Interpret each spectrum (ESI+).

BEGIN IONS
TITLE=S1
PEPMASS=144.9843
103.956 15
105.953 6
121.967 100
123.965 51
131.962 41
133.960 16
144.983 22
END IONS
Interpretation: Reads as inorganic or metal-containing ion. tR 1031 s.

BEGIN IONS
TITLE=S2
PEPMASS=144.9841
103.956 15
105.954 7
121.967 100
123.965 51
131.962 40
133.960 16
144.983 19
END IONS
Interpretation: Reads as inorganic or metal-containing ion. tR 1042 s.

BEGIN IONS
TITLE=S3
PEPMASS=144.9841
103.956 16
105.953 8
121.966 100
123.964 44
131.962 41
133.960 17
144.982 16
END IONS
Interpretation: Reads as inorganic or metal-containing ion. tR 1041 s.

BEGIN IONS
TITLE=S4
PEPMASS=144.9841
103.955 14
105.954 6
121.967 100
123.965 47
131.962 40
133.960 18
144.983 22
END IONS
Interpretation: Reads as inorganic or metal-containing ion. tR 1043 s.

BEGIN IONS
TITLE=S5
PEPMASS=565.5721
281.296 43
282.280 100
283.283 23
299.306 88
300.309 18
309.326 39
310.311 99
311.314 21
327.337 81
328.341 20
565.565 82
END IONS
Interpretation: Likely N-[2-(hexadecanoylamino)ethyl]octadecanamide, CCCCCCCCCCCCCCCCCC(=O)NCCNC(=O)CCCCCCCCCCCCCCC or a close isomer (C36H72N2O2, [M+H]+). Class: Fatty Acyls. tR 1037 s.
Structure candidates for C36H72N2O2 [M+H]+, most likely first: N-[2-(hexadecanoylamino)ethyl]octadecanamide, CCCCCCCCCCCCCCCCCC(=O)NCCNC(=O)CCCCCCCCCCCCCCC, p=0.73; something else, p=0.27
Assigned peaks: 565.565: C36H73N2O2+ (precursor); 327.337: C20H43N2O+; 310.311: C20H40NO+; 309.326: C20H41N2+; 299.306: C18H39N2O+; 282.280: C18H36NO+; 281.296: C18H37N2+

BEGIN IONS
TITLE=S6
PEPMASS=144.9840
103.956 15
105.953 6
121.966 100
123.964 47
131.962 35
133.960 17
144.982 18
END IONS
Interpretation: Reads as inorganic or metal-containing ion. tR 1026 s.

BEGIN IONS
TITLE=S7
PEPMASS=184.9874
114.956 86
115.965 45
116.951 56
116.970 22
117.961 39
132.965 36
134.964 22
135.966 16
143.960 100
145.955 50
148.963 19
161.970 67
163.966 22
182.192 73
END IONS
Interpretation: Reads as inorganic or metal-containing ion. tR 1034 s.

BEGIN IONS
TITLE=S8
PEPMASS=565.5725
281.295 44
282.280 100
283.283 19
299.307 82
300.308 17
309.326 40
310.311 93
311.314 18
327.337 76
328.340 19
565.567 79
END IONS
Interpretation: Likely N-[2-(hexadecanoylamino)ethyl]octadecanamide, CCCCCCCCCCCCCCCCCC(=O)NCCNC(=O)CCCCCCCCCCCCCCC or a close isomer (C36H72N2O2, [M+H]+). Class: Fatty Acyls. tR 1039 s.
Structure candidates for C36H72N2O2 [M+H]+, most likely first: N-[2-(hexadecanoylamino)ethyl]octadecanamide, CCCCCCCCCCCCCCCCCC(=O)NCCNC(=O)CCCCCCCCCCCCCCC, p=0.73; something else, p=0.27
Assigned peaks: 565.567: C36H73N2O2+ (precursor); 327.337: C20H43N2O+; 310.311: C20H40NO+; 309.326: C20H41N2+; 299.307: C18H39N2O+; 282.280: C18H36NO+; 281.295: C18H37N2+

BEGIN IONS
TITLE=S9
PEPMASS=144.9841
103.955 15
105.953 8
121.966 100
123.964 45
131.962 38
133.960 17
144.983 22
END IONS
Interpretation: Reads as inorganic or metal-containing ion. tR 1029 s.

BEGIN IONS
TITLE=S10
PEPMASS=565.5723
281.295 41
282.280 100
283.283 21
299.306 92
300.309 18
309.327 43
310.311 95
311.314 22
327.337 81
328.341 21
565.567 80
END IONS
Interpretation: Likely N-[2-(hexadecanoylamino)ethyl]octadecanamide, CCCCCCCCCCCCCCCCCC(=O)NCCNC(=O)CCCCCCCCCCCCCCC or a close isomer (C36H72N2O2, [M+H]+). Class: Fatty Acyls. tR 1038 s.
Structure candidates for C36H72N2O2 [M+H]+, most likely first: N-[2-(hexadecanoylamino)ethyl]octadecanamide, CCCCCCCCCCCCCCCCCC(=O)NCCNC(=O)CCCCCCCCCCCCCCC, p=0.73; something else, p=0.27
Assigned peaks: 565.567: C36H73N2O2+ (precursor); 327.337: C20H43N2O+; 310.311: C20H40NO+; 309.327: C20H41N2+; 299.306: C18H39N2O+; 282.280: C18H36NO+; 281.295: C18H37N2+

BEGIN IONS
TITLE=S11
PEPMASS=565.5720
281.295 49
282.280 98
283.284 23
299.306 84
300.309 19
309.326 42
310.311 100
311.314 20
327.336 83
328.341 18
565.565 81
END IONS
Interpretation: Likely N-[2-(hexadecanoylamino)ethyl]octadecanamide, CCCCCCCCCCCCCCCCCC(=O)NCCNC(=O)CCCCCCCCCCCCCCC or a close isomer (C36H72N2O2, [M+H]+). Class: Fatty Acyls. tR 1040 s.
Structure candidates for C36H72N2O2 [M+H]+, most likely first: N-[2-(hexadecanoylamino)ethyl]octadecanamide, CCCCCCCCCCCCCCCCCC(=O)NCCNC(=O)CCCCCCCCCCCCCCC, p=0.73; something else, p=0.27
Assigned peaks: 565.565: C36H73N2O2+ (precursor); 327.336: C20H43N2O+; 310.311: C20H40NO+; 309.326: C20H41N2+; 299.306: C18H39N2O+; 282.280: C18H36NO+; 281.295: C18H37N2+

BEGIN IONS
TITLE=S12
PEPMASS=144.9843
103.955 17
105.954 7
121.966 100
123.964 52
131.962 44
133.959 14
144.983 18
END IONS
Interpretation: Reads as inorganic or metal-containing ion. tR 1027 s.

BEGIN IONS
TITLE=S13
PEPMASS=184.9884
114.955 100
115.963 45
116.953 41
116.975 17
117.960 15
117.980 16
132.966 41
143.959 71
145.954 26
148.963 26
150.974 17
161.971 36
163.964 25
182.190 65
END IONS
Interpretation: Reads as inorganic or metal-containing ion. tR 1032 s.

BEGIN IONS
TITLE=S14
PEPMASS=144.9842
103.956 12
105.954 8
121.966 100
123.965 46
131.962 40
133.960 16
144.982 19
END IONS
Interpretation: Reads as inorganic or metal-containing ion. tR 1028 s.

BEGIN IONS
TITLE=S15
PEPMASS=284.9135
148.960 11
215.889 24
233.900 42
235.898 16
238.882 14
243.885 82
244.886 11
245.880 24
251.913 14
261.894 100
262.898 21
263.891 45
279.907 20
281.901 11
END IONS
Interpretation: Reads as inorganic or metal-containing ion. tR 1041 s.

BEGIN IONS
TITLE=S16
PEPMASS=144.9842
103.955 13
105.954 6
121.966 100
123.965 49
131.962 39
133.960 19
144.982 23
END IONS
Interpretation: Reads as inorganic or metal-containing ion. tR 1030 s.

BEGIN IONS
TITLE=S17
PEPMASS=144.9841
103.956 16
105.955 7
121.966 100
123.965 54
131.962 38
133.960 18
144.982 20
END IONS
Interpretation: Reads as inorganic or metal-containing ion. tR 1032 s.

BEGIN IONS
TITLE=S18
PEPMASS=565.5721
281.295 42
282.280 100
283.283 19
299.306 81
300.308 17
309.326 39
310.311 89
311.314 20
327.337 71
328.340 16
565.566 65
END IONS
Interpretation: Likely N-[2-(hexadecanoylamino)ethyl]octadecanamide, CCCCCCCCCCCCCCCCCC(=O)NCCNC(=O)CCCCCCCCCCCCCCC or a close isomer (C36H72N2O2, [M+H]+). Class: Fatty Acyls. tR 1037 s.
Structure candidates for C36H72N2O2 [M+H]+, most likely first: N-[2-(hexadecanoylamino)ethyl]octadecanamide, CCCCCCCCCCCCCCCCCC(=O)NCCNC(=O)CCCCCCCCCCCCCCC, p=0.73; something else, p=0.27
Assigned peaks: 565.566: C36H73N2O2+ (precursor); 327.337: C20H43N2O+; 310.311: C20H40NO+; 309.326: C20H41N2+; 299.306: C18H39N2O+; 282.280: C18H36NO+; 281.295: C18H37N2+

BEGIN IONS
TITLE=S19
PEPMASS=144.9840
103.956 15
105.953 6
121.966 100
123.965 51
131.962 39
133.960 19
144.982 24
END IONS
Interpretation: Reads as inorganic or metal-containing ion. tR 1025 s.

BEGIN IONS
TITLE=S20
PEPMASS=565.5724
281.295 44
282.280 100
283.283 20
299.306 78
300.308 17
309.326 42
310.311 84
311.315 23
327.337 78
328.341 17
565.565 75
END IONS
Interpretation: Likely N-[2-(hexadecanoylamino)ethyl]octadecanamide, CCCCCCCCCCCCCCCCCC(=O)NCCNC(=O)CCCCCCCCCCCCCCC or a close isomer (C36H72N2O2, [M+H]+). Class: Fatty Acyls. tR 1039 s.
Structure candidates for C36H72N2O2 [M+H]+, most likely first: N-[2-(hexadecanoylamino)ethyl]octadecanamide, CCCCCCCCCCCCCCCCCC(=O)NCCNC(=O)CCCCCCCCCCCCCCC, p=0.73; something else, p=0.27
Assigned peaks: 565.565: C36H73N2O2+ (precursor); 327.337: C20H43N2O+; 310.311: C20H40NO+; 309.326: C20H41N2+; 299.306: C18H39N2O+; 282.280: C18H36NO+; 281.295: C18H37N2+

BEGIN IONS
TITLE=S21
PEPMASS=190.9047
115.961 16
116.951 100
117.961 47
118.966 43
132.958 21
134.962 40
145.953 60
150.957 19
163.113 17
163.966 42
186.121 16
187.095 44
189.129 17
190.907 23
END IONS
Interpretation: Reads as inorganic or metal-containing ion. tR 1033 s.

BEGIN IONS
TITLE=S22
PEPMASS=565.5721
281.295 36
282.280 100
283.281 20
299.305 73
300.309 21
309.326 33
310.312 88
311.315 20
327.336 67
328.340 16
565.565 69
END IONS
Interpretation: Likely N-[2-(hexadecanoylamino)ethyl]octadecanamide, CCCCCCCCCCCCCCCCCC(=O)NCCNC(=O)CCCCCCCCCCCCCCC or a close isomer (C36H72N2O2, [M+H]+). Class: Fatty Acyls. tR 1032 s.
Structure candidates for C36H72N2O2 [M+H]+, most likely first: N-[2-(hexadecanoylamino)ethyl]octadecanamide, CCCCCCCCCCCCCCCCCC(=O)NCCNC(=O)CCCCCCCCCCCCCCC, p=0.73; something else, p=0.27
Assigned peaks: 565.565: C36H73N2O2+ (precursor); 327.336: C20H43N2O+; 310.312: C20H40NO+; 309.326: C20H41N2+; 299.305: C18H39N2O+; 282.280: C18H36NO+; 281.295: C18H37N2+

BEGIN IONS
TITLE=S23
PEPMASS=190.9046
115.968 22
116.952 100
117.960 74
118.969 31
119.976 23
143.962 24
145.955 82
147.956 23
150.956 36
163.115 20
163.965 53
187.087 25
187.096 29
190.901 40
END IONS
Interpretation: Reads as inorganic or metal-containing ion. tR 1031 s.

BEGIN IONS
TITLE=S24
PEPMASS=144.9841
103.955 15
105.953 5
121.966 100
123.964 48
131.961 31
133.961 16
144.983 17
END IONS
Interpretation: Reads as inorganic or metal-containing ion. tR 1029 s.

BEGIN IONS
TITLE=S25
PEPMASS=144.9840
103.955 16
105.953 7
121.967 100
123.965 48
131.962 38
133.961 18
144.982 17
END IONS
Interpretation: Reads as inorganic or metal-containing ion. tR 1034 s.

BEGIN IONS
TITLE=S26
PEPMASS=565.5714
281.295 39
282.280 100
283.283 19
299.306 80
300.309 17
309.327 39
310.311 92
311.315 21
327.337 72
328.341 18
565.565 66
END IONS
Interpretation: Likely N-[2-(hexadecanoylamino)ethyl]octadecanamide, CCCCCCCCCCCCCCCCCC(=O)NCCNC(=O)CCCCCCCCCCCCCCC or a close isomer (C36H72N2O2, [M+H]+). Class: Fatty Acyls. tR 1036 s.
Structure candidates for C36H72N2O2 [M+H]+, most likely first: N-[2-(hexadecanoylamino)ethyl]octadecanamide, CCCCCCCCCCCCCCCCCC(=O)NCCNC(=O)CCCCCCCCCCCCCCC, p=0.73; something else, p=0.27
Assigned peaks: 565.565: C36H73N2O2+ (precursor); 327.337: C20H43N2O+; 310.311: C20H40NO+; 309.327: C20H41N2+; 299.306: C18H39N2O+; 282.280: C18H36NO+; 281.295: C18H37N2+

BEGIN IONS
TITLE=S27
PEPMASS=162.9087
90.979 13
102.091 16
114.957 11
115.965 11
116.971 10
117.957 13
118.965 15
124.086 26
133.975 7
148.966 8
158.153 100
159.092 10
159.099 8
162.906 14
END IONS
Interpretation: Formula: undetermined. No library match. tR 1035 s.

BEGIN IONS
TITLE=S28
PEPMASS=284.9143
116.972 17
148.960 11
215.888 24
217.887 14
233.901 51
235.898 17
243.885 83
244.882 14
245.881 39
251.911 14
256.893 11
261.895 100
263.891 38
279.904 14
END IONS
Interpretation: Reads as inorganic or metal-containing ion. tR 1042 s.

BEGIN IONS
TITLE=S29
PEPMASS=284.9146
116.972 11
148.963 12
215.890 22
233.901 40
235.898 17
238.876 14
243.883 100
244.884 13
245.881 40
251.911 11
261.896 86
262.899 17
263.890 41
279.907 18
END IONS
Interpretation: Reads as inorganic or metal-containing ion. tR 1028 s.

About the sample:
Mass spectrometer: Maxis II HD Bruker q-TOF
Method: filtering window 10 Da
Run type: blank
Title: Filtering window from 0.5 to 10 Da - NIH natural products plate 15
